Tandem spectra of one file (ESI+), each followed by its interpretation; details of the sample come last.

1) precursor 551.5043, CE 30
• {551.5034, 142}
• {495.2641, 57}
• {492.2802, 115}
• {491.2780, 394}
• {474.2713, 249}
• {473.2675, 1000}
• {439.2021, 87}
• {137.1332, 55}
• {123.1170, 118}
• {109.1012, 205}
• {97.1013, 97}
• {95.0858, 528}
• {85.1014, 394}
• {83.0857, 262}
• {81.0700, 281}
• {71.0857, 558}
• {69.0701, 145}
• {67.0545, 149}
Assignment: The ion is C35H67O4+. Likely class: Glycerolipids. The spectrum may be mixed. RT 5.8 min.
Annotated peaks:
67.0545 C5H7+
69.0701 C5H9+
71.0857 C5H11+
81.0700 C6H9+
83.0857 C6H11+
85.1014 C6H13+
95.0858 C7H11+
97.1013 C7H13+
109.1012 C8H13+
123.1170 C9H15+
137.1332 C10H17+
551.5034 precursor

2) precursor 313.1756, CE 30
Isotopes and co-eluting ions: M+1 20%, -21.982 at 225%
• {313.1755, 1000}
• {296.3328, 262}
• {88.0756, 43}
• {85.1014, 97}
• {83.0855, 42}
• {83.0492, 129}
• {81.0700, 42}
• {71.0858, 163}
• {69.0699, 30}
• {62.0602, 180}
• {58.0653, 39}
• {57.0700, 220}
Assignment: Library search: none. No formula scored well. RT 6.2 min.

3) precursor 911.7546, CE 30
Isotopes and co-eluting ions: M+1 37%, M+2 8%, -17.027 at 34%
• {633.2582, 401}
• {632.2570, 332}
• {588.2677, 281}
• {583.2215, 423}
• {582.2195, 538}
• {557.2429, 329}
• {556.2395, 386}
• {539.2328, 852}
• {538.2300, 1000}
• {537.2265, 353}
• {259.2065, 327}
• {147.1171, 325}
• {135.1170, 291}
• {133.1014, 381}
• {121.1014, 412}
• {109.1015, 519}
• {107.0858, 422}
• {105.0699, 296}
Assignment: The ion is C57H100NO7+. What was isolated is the M+1 isotope of that ion. RT 6.7 min.

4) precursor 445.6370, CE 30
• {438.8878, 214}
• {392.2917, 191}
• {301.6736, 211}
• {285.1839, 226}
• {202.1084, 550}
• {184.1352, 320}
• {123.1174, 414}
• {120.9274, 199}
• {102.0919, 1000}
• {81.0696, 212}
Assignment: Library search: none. No formula scored well. The spectrum may be mixed. RT 4.6 min.

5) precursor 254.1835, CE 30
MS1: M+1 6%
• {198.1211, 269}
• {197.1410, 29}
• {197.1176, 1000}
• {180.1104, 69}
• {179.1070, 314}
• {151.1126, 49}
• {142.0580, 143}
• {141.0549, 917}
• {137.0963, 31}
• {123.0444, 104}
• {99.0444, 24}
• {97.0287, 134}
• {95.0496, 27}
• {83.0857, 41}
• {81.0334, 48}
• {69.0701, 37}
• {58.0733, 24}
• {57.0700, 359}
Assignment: C15H25O3+; most likely C15H24O3 as [M+H]+. No structure assigned. What was isolated is the M+1 isotope of that ion. RT 6.3 min.

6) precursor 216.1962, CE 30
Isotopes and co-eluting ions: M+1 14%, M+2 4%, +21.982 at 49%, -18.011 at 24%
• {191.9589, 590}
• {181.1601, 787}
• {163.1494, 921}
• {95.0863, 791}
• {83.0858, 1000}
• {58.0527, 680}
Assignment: Tentatively gamma-Dodecalactone, CCCCCCCCC1CCC(=O)O1 (C12H22O2, [M+NH4]+). Likely class: Lactones. RT 4.8 min.
Annotated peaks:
83.0858 C6H11+
95.0863 C7H11+
163.1494 C12H19+
Candidates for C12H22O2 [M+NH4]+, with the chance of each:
gamma-Dodecalactone, CCCCCCCCC1CCC(=O)O1: 0.61
10-Methylundecan-4-olide, CC(C)CCCCCC1CCC(=O)O1: 0.04
other: 0.35

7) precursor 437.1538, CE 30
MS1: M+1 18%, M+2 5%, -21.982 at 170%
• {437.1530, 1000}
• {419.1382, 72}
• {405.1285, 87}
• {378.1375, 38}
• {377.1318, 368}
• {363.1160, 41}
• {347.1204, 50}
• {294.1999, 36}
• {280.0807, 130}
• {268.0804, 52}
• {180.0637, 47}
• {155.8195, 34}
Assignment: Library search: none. No formula scored well. Mass differences fit CH4O to 405.1285, C2H4O2 to 377.1318. RT 4.9 min.

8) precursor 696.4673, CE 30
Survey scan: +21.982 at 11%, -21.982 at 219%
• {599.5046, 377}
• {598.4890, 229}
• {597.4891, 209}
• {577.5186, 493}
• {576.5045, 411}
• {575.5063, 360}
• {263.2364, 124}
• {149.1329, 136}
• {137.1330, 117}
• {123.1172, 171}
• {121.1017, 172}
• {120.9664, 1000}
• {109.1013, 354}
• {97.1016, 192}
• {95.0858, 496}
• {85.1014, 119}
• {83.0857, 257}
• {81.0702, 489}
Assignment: The ion is C37H69NaO8P+. What was isolated is the M+1 isotope of that ion. RT 6.2 min.

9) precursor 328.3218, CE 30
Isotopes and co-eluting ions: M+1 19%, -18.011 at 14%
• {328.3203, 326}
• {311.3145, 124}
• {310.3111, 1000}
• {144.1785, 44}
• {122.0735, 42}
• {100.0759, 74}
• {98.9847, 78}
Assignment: C20H42NO2+; most likely C20H41NO2 as [M+H]+. No structure assigned. RT 6.0 min.
Annotated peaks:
100.0759 C5H10NO+
310.3111 C20H40NO+
328.3203 precursor

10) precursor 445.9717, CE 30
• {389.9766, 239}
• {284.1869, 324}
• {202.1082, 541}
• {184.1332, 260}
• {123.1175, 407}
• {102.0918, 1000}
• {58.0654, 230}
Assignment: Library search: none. No formula scored well. The spectrum may be mixed. RT 4.6 min.

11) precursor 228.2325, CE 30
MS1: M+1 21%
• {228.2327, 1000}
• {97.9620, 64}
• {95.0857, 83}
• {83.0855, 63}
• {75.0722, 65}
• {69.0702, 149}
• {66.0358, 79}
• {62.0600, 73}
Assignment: Tentative composition C14H30NO+. RT 4.4 min.
Annotated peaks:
62.0600 C2H8NO+
69.0702 C5H9+
83.0855 C6H11+
95.0857 C7H11+
228.2327 precursor

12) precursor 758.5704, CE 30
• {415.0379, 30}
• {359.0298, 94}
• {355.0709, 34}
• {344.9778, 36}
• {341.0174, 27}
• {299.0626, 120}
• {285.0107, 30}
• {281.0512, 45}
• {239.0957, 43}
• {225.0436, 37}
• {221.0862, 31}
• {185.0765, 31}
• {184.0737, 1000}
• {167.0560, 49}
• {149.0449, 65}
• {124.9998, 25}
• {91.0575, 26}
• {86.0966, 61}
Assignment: C42H81NO8P+; most likely C42H80NO8P as [M+H]+. No structure assigned. Likely class: Glycerophospholipids. The spectrum may be mixed. RT 6.6 min.
Annotated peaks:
86.0966 C5H12N+
149.0449 C5H9O5+
184.0737 C5H15NO4P+

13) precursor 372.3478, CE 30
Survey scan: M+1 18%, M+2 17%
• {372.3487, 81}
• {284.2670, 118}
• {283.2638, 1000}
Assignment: Likely 2-hexadecanoyloxyethyl-(2-hydroxyethyl)-dimethylazanium, CCCCCCCCCCCCCCCC(=O)OCC[N+](C)(C)CCO or a close isomer (C22H46NO3, [M]+). RT 6.1 min.
Annotated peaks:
283.2638 C18H35O2+
372.3487 precursor
Candidates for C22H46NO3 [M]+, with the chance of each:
2-hexadecanoyloxyethyl-(2-hydroxyethyl)-dimethylazanium, CCCCCCCCCCCCCCCC(=O)OCC[N+](C)(C)CCO: 0.79
other: 0.21

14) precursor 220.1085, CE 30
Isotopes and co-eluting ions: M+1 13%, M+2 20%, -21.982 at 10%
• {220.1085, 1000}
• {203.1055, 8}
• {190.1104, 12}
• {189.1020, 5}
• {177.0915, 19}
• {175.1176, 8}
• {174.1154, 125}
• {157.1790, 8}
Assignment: C11H14N3O2+; most likely C11H13N3O2 as [M+H]+. No structure assigned. RT 4.4 min.

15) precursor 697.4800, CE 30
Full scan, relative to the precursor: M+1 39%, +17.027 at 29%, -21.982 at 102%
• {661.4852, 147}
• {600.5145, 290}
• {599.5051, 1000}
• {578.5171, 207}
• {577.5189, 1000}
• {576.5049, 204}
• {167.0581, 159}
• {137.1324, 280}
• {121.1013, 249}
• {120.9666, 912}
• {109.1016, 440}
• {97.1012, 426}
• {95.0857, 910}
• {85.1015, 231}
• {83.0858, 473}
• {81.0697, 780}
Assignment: Tentatively the lipid PA 36:4 (C39H69O8P, [M+H]+). This scan alone may not settle the call. RT 5.9 min.
Annotated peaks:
81.0697 C6H9+
83.0858 C6H11+
85.1015 C6H13+
95.0857 C7H11+
97.1012 C7H13+
109.1016 C8H13+
121.1013 C9H13+
137.1324 C10H17+
577.5189 C37H69O4+
599.5051 C39H67O4+

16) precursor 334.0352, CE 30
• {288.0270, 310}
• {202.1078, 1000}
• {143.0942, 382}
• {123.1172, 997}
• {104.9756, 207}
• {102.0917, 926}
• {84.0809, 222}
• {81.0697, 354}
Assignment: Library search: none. No formula scored well. The spectrum may be mixed. RT 4.4 min.

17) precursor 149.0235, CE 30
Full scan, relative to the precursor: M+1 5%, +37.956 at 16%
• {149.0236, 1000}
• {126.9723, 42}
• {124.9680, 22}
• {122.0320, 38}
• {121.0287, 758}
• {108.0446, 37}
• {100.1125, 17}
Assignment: Tentative composition C8H5O3+. Possibly formed in the source. RT 6.1 min.
Annotated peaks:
121.0287 C7H5O2+
149.0236 precursor

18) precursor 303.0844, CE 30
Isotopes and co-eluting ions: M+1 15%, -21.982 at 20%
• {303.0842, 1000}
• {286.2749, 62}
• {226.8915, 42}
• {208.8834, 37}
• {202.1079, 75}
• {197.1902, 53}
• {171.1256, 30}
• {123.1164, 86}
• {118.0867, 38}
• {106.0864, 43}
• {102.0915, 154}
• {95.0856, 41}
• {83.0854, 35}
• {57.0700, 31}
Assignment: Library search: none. No formula scored well. RT 4.9 min.

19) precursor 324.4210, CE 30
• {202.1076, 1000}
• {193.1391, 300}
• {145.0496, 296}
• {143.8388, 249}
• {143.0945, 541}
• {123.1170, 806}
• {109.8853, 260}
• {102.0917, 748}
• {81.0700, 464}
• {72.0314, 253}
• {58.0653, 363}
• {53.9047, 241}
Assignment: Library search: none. No formula scored well. The spectrum may be mixed. RT 4.6 min.

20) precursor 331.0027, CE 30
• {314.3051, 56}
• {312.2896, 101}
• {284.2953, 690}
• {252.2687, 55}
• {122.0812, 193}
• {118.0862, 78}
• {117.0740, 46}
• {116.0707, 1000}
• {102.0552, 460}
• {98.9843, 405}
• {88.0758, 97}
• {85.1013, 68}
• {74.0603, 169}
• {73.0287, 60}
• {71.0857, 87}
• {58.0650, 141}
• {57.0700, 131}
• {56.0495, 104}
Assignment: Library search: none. No formula scored well. The spectrum may be mixed. RT 5.8 min.

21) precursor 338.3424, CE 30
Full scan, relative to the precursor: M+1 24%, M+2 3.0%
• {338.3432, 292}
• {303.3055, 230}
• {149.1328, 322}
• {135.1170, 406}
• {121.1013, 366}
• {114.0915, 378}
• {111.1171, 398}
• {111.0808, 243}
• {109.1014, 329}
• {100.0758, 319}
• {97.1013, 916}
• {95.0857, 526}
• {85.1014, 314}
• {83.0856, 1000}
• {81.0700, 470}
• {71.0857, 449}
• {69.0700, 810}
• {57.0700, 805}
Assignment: C22H44NO+; most likely C22H43NO as [M+H]+. No structure assigned. Likely class: Fatty Acyls. RT 6.4 min.
Annotated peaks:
57.0700 C4H9+
69.0700 C5H9+
71.0857 C5H11+
81.0700 C6H9+
83.0856 C6H11+
85.1014 C6H13+
95.0857 C7H11+
97.1013 C7H13+
100.0758 C5H10NO+
109.1014 C8H13+
111.0808 C7H11O+
111.1171 C8H15+
114.0915 C6H12NO+
121.1013 C9H13+
135.1170 C10H15+
149.1328 C11H17+
303.3055 C22H39+
338.3432 precursor

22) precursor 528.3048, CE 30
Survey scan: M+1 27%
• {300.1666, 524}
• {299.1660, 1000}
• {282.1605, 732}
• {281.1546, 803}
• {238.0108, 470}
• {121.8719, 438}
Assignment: Tentative composition C31H43O7+. What was isolated is the M+1 isotope of that ion. RT 4.2 min.

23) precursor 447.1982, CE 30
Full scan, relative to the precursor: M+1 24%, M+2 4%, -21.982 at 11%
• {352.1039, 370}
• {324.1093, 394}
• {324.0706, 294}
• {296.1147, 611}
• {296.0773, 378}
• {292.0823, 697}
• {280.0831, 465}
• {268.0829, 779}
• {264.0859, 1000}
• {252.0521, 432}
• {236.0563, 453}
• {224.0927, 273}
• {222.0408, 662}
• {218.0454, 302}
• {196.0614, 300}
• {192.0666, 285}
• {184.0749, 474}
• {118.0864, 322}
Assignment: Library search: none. No formula scored well. RT 5.8 min.

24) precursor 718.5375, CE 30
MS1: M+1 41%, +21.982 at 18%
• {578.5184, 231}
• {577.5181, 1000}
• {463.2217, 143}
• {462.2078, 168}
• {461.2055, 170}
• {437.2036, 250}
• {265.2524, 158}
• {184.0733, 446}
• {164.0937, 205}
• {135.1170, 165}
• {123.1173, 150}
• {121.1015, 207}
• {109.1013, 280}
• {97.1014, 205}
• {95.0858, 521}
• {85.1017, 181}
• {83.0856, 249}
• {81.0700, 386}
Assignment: The ion is C39H77NO8P+. Likely class: Glycerophospholipids. RT 6.4 min.
Annotated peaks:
81.0700 C6H9+
83.0856 C6H11+
85.1017 C6H13+
95.0858 C7H11+
97.1014 C7H13+
109.1013 C8H13+
121.1015 C9H13+
123.1173 C9H15+
135.1170 C10H15+
184.0733 C5H15NO4P+
265.2524 C18H33O+

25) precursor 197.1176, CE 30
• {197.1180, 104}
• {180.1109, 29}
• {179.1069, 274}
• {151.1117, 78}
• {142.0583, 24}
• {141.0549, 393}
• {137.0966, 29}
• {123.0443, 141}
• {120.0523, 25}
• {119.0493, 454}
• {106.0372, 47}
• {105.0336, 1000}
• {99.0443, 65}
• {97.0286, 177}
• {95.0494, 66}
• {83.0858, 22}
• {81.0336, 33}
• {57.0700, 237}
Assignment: C11H17O3+; most likely C11H16O3 as [M+H]+. No structure assigned. The spectrum may be mixed. RT 6.3 min.
Annotated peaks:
57.0700 C4H9+
95.0494 C6H7O+
97.0286 C5H5O2+
99.0443 C5H7O2+
105.0336 C7H5O+
119.0493 C8H7O+
123.0443 C7H7O2+
141.0549 C7H9O3+
151.1117 C10H15O+
179.1069 C11H15O2+
197.1180 precursor

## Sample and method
Source: Chryseobacterium timonianum
Acquired on: Thermo Orbitrap Exploris 120
Strain: isolate G5
Treatment: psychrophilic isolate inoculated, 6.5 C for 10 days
Material: sterilized milk culture
Group: psychrophile
Method: positive ion mode
Sample metadata: chromatography: Reversed phase; ACQUITY UPLC HSS T3 (150 x 2.1mm,1.8um)
Data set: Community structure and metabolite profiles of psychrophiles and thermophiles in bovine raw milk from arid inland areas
